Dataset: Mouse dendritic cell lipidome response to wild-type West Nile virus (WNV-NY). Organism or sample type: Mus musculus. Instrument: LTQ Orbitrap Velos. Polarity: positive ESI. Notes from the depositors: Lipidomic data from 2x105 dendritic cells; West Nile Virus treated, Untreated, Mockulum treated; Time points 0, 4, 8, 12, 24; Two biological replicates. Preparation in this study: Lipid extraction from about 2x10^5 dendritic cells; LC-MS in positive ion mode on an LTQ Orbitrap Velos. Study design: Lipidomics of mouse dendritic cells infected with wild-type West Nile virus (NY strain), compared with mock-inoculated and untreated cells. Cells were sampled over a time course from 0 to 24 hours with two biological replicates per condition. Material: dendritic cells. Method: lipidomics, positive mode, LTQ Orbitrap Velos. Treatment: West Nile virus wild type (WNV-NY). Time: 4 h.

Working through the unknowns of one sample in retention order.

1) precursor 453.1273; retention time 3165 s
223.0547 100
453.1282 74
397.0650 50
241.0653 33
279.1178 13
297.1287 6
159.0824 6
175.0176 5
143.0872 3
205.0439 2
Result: Neutral losses: C4H8 to 397.0650. Ranked ion formulas (unconfirmed): C18H21N4O10+, score 0.15.

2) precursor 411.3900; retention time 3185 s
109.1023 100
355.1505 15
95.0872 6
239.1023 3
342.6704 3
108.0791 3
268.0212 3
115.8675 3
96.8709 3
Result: Ion formula probably C26H51O3+. This scan alone may not settle the call. (p = 0.56).
Peak assignments: 95.0872 C7H11+; 109.1023 C8H13+

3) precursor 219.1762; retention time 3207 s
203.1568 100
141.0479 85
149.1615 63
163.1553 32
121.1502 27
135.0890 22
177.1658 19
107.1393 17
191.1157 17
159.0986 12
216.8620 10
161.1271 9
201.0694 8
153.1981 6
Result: Neutral losses: C2H2O to 177.1658.

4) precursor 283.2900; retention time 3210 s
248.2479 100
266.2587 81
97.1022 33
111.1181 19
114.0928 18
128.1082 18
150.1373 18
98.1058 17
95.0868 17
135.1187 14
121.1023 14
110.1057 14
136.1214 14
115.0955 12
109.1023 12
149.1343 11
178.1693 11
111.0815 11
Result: Unassigned.

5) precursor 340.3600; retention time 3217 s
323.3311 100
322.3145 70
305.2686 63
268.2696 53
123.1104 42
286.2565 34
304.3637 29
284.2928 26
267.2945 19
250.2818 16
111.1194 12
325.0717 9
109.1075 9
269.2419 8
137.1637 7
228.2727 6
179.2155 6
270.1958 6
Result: Ion formula probably C22H46NO+.

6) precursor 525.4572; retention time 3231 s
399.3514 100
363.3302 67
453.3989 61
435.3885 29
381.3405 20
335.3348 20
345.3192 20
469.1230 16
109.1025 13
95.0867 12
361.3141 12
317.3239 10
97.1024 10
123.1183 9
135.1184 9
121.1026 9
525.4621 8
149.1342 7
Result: Ranked ion formulas (unconfirmed): C32H61O5+, score 0.79. If right, neutral C32H60O5, [M+H]+. If C32H61O5+: fragments: 453.3989 C28H53O4+, 435.3885 C28H51O3+, 399.3514 C24H47O4+, 381.3405 C24H45O3+, 363.3302 C24H43O2+, 335.3348 C23H43O+, 317.3239 C23H41+, 149.1342 C11H17+, 135.1184 C10H15+, 123.1183 C9H15+, 121.1026 C9H13+, 109.1025 C8H13+, 97.1024 C7H13+, 95.0867 C7H11+.

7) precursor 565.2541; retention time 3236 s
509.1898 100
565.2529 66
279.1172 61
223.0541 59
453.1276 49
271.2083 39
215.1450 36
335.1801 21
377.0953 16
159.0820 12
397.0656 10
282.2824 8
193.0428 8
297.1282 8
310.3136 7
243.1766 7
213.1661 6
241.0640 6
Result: Ion formula probably C29H43O7P2+. (p = 0.58).
Peak assignments: 159.0820 C11H11O+; 213.1661 C16H21+; 215.1450 C15H19O+; 241.0640 C11H14O4P+; 243.1766 C17H23O+; 271.2083 C19H27O+; 377.0953 C15H23O7P2+; 397.0656 C17H19O7P2+; 453.1276 C21H27O7P2+; 509.1898 C25H35O7P2+ loss of C4H8; 565.2529 precursor

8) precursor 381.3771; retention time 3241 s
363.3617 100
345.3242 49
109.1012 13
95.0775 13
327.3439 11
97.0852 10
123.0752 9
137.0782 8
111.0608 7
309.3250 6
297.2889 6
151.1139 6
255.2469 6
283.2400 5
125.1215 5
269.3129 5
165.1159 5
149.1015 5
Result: Composition C25H49O2+; not identified further. This scan alone may not settle the call.

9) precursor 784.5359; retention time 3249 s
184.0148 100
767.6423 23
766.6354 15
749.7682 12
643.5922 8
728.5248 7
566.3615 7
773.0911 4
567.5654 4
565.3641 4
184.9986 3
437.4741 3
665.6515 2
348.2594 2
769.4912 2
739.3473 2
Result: Ion formula probably C48H70N3O6+. This ion alone may not settle the call. (p = 0.66).
Peak assignments: 566.3615 C33H48N3O5+; 728.5248 C47H70NO5+ loss of CN2O

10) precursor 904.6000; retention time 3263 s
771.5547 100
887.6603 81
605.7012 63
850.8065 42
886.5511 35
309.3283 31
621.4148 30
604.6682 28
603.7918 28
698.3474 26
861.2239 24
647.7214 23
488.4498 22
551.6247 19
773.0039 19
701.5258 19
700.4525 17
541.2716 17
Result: Ion formula probably C47H87NO13P+. This scan alone may not settle the call. Some main peaks are unassigned, so the spectrum may be mixed.

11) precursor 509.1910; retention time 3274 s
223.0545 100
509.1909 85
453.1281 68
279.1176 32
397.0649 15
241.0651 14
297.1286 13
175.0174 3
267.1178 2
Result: Likely metal adduct ion. (p = 0.66)

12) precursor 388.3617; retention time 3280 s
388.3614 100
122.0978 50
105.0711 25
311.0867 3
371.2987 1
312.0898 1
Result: C26H46NO+; most likely C26H45NO as [M+H]+. No structure assigned. Class: Fatty Acyls. (p = 0.98).
Candidates for C26H45NO [M+H]+, with the chance of each: 0.17 N-(2-phenylethyl)octadecanamide, CCCCCCCCCCCCCCCCCC(=O)NCCc1ccccc1 (in silico); 0.83 none of these
Peak assignments: 105.0711 C8H9+; 122.0978 C8H12N+; 388.3614 precursor

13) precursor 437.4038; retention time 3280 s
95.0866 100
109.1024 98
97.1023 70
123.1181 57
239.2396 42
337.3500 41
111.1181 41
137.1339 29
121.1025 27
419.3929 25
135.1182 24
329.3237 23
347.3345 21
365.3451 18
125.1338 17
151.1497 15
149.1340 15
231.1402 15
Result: Ion formula probably C28H53O3+. (p = 0.72).
Peak assignments: 95.0866 C7H11+; 97.1023 C7H13+; 109.1024 C8H13+; 111.1181 C8H15+; 121.1025 C9H13+; 123.1181 C9H15+; 125.1338 C9H17+; 135.1182 C10H15+; 137.1339 C10H17+; 149.1340 C11H17+; 151.1497 C11H19+; 239.2396 C16H31O+; 337.3500 C23H45O+; 347.3345 C24H43O+ loss of C4H10O2; 365.3451 C24H45O2+ loss of C4H8O; 419.3929 C28H51O2+ loss of H2O

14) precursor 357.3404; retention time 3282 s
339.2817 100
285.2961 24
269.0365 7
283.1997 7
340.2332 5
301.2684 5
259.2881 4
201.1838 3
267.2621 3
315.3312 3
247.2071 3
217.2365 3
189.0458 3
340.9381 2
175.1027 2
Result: Ion formula probably C22H45O3+. This ion alone may not settle the call. Some main peaks are unassigned, so the spectrum may be mixed.

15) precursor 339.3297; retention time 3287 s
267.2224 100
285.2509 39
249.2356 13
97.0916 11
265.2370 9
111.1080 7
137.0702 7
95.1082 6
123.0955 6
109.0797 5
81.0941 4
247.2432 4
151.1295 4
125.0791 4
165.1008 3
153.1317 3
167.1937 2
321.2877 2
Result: Composition C22H43O2+; not identified further. This scan alone may not settle the call. Some main peaks are unassigned, so the spectrum may be mixed.

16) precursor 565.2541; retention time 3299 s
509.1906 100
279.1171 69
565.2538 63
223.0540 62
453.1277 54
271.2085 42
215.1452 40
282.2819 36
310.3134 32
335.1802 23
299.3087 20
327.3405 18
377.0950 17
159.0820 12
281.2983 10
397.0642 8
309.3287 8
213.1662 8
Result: Ion formula probably C29H43O7P2+. (p = 0.58).
Peak assignments: 159.0820 C11H11O+; 213.1662 C16H21+; 215.1452 C15H19O+; 271.2085 C19H27O+; 377.0950 C15H23O7P2+; 397.0642 C17H19O7P2+; 453.1277 C21H27O7P2+; 509.1906 C25H35O7P2+ loss of C4H8; 565.2538 precursor

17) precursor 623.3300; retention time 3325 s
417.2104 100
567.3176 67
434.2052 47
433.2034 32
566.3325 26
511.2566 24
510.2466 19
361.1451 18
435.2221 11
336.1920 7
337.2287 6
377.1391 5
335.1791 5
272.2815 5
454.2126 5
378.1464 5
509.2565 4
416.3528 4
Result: Ion formula probably C33H53O7P2+. This ion alone may not settle the call.

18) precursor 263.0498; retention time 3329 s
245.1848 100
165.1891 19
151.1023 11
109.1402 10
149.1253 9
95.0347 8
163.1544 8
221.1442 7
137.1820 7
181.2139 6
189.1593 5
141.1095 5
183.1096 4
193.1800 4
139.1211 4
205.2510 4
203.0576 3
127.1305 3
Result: Ion formula probably C13H12O4P+. This scan alone may not settle the call. Some main peaks are unassigned, so the spectrum may be mixed.

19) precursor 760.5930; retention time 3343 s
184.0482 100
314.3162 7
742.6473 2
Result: Ion formula probably C42H83NO8P+.

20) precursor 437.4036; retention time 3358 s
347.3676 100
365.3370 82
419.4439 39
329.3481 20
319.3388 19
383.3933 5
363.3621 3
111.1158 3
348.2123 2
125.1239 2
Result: Ion formula probably C28H53O3+. This scan alone may not settle the call. (p = 0.71).
Peak assignments: 319.3388 C23H43+; 329.3481 C21H45O2+; 347.3676 C25H47+ loss of C3H6O3; 383.3933 C25H51O2+ loss of C3H2O

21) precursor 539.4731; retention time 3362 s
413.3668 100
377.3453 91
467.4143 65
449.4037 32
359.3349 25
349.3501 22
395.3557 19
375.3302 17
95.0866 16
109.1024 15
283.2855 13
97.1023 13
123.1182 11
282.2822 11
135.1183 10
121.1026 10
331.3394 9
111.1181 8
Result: Fragments with one fitting formula: 111.1181 C8H15+, 97.1023 C7H13+.

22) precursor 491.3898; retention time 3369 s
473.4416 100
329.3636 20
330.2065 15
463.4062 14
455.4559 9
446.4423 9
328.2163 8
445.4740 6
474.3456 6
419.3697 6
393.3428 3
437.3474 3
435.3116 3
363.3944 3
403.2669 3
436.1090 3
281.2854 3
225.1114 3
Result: Ion formula probably C29H51N2O4+. This scan alone may not settle the call. Some main peaks are unassigned, so the spectrum may be mixed.

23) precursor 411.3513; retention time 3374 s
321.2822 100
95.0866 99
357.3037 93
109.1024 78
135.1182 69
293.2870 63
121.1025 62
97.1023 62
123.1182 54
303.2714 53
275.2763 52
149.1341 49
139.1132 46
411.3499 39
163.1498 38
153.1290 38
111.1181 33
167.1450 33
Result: Ion formula probably C25H47O4+. (p = 0.74).
Peak assignments: 95.0866 C7H11+; 97.1023 C7H13+; 109.1024 C8H13+; 111.1181 C8H15+; 121.1025 C9H13+; 123.1182 C9H15+; 135.1182 C10H15+; 139.1132 C9H15O+; 149.1341 C11H17+; 153.1290 C10H17O+; 163.1498 C12H19+; 167.1450 C11H19O+; 275.2763 C20H35+; 293.2870 C20H37O+; 321.2822 C21H37O2+ loss of C4H10O2; 357.3037 C21H41O4+ loss of C4H6; 411.3499 precursor

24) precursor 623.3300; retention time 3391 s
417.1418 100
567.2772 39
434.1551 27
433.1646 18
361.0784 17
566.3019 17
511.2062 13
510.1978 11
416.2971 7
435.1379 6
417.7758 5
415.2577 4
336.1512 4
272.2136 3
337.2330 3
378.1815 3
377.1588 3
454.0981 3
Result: Ion formula probably C33H53O7P2+. This ion alone may not settle the call.

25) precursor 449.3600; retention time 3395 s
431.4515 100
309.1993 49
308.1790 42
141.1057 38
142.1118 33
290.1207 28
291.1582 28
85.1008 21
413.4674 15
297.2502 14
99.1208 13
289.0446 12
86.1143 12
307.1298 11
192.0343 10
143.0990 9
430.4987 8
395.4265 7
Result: Fragments with one fitting formula: 141.1057 C7H13N2O+, 85.1008 C6H13+.
